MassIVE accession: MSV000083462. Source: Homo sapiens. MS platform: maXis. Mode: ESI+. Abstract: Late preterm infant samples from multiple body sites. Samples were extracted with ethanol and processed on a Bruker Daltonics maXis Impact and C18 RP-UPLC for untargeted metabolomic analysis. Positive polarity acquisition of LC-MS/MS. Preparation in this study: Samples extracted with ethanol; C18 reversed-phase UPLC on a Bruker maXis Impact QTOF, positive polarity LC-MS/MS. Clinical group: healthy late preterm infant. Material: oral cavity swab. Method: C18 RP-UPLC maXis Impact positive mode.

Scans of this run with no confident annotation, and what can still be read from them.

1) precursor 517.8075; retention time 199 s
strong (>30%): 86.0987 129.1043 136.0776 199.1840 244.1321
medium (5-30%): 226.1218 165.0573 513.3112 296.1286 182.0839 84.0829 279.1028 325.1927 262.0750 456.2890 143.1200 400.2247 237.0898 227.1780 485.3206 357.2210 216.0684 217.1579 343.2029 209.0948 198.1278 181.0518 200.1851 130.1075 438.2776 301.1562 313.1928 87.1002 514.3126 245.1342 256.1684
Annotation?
Small ions: 143.1200 C7H15N2O+, 129.1043 C6H13N2O+, 84.0829 C5H10N+. Formula: undetermined. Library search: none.

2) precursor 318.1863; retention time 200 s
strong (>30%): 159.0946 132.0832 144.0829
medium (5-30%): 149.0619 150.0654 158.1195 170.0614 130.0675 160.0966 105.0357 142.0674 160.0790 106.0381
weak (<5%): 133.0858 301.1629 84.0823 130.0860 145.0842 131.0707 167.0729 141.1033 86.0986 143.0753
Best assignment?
Candidate ion formulas, none certain: C14H28N3O3S+ 0.80. The first would be C14H27N3O3S as [M+H]+. If C14H28N3O3S+: fragments: 160.0790 C7H14NOS+, 159.0946 C7H15N2S+, 158.1195 C8H16NO2+, 150.0654 C7H8N3O+, 142.0674 C7H12NS+, 132.0832 C6H14NS+, 130.0675 C6H12NS+, 84.0823 C5H10N+. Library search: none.

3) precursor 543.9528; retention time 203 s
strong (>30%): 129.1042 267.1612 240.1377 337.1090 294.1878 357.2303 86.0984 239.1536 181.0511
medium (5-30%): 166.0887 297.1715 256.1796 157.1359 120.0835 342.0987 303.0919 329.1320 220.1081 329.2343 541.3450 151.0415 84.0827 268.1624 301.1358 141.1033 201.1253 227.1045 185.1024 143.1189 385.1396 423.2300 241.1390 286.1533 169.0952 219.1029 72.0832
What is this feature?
Small ions: 129.1042 C6H13N2O+, 86.0984 C5H12N+, 84.0827 C5H10N+. Commonly read as 86.0984 (leucine or isoleucine immonium), 84.0827 (lysine or pipecolate immonium), though other structures fit. Formula: undetermined. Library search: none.
